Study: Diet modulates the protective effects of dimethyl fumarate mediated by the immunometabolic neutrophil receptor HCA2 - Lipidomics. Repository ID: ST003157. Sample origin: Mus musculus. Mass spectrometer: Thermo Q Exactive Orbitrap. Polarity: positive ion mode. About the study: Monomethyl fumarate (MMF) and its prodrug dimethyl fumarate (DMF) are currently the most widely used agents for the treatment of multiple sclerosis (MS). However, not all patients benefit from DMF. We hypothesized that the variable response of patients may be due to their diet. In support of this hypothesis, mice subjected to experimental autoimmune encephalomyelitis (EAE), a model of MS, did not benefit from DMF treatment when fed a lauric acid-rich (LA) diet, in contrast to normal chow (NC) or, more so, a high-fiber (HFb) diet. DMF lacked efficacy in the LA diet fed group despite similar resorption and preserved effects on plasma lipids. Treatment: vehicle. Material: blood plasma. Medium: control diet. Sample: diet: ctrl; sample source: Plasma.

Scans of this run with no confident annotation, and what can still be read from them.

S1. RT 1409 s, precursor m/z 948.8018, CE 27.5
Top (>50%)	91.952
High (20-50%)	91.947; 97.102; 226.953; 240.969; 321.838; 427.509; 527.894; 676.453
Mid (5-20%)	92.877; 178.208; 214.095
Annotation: Tentative composition C59H107NNaO6+. This ion alone may not settle the call. Much of the strong signal is not assigned to this ion.

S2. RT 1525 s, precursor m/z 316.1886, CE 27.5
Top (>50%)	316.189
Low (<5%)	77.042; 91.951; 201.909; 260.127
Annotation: Tentative composition C17H27NNaO3+.

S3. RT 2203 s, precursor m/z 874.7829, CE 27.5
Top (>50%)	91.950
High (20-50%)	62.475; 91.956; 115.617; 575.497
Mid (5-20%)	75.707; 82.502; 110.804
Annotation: Tentative composition C55H104NO6+. Much of the strong signal is not assigned to this ion.
